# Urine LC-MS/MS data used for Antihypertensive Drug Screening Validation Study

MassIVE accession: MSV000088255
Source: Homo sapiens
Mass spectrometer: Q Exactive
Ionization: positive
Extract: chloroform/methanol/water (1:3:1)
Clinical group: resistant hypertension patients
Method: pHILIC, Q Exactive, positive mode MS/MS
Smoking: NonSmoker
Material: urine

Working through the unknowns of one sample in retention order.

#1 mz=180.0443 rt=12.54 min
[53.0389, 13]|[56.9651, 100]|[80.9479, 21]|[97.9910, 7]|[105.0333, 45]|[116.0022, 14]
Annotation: Reads as calcium adduct ion (CaC6H10N3O+).

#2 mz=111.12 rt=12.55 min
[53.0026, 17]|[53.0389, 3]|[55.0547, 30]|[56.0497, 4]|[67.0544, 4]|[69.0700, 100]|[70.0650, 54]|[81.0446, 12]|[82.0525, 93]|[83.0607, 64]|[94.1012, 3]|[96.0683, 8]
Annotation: Not annotated.

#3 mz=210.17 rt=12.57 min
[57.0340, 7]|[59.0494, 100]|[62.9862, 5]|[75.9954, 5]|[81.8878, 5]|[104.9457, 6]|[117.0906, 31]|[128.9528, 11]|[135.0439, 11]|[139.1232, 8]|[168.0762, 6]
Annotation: Low-mass fragments fit 139.1232 C8H15N2+.

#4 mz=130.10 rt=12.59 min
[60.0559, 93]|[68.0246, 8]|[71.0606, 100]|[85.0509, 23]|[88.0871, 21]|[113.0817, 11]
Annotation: Not annotated.

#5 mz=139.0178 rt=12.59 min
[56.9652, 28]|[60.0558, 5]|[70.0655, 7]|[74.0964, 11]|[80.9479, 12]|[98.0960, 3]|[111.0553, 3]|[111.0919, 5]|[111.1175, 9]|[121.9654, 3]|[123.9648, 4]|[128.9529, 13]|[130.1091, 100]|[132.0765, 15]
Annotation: Reads as inorganic or metal-containing ion. This scan alone may not settle the call.

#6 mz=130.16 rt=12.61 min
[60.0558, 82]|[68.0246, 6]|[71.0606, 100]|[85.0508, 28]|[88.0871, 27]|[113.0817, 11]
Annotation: No annotation.

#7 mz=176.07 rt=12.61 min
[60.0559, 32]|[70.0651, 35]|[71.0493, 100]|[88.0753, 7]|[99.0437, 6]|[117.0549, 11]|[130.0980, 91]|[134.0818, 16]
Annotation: Low-mass fragments fit 117.0549 C5H9O3+, 71.0493 C4H7O+, 70.0651 C4H8N+. Often a marker: 70.0651 (proline immonium); isomers are possible.

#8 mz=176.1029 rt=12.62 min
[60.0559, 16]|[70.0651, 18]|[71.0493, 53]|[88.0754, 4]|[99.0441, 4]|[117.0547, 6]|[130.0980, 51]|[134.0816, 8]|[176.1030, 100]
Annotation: Low-mass fragments fit 134.0816 C5H12NO3+, 117.0547 C5H9O3+, 99.0441 C5H7O2+, 88.0754 C4H10NO+, 71.0493 C4H7O+, 70.0651 C4H8N+. Often a marker: 70.0651 (proline immonium); isomers are possible.

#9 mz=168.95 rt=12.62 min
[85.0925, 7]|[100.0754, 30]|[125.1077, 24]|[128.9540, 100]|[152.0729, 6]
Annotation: Unassigned.

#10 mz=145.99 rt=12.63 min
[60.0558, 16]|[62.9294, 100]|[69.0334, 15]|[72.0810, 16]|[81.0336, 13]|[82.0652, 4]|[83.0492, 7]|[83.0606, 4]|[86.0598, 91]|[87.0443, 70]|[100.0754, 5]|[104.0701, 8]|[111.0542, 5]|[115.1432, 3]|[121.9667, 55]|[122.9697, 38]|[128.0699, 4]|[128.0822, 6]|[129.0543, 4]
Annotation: Reads as inorganic or metal-containing ion. This scan alone may not settle the call.

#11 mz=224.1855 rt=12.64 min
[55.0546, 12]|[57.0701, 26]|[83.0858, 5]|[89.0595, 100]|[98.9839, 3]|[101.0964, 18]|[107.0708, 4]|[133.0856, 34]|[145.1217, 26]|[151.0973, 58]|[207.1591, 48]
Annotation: No annotation.

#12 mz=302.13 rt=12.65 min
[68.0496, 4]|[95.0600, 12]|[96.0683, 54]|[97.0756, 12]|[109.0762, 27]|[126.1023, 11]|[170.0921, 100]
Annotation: Low-mass fragments fit 126.1023 C6H12N3+, 109.0762 C6H9N2+, 97.0756 C5H9N2+, 95.0600 C5H7N2+.

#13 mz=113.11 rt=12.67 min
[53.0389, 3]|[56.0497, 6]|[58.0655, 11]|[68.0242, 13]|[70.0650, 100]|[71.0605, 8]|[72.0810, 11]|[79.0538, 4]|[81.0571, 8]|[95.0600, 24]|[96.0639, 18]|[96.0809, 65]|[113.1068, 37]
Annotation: Unassigned.

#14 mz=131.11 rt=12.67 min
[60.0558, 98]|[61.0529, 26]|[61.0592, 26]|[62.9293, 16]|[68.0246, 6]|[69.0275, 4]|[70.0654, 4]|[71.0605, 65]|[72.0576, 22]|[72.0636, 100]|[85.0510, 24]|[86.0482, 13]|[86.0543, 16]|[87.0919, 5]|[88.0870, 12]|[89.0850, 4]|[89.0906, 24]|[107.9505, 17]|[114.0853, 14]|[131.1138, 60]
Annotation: No confident match or formula.

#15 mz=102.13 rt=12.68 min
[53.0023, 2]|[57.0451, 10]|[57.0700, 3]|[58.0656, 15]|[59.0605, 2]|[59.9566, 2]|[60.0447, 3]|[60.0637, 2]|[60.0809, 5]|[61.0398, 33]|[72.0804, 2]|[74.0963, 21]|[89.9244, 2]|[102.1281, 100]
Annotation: Low-mass fragments fit 58.0656 C3H8N+.
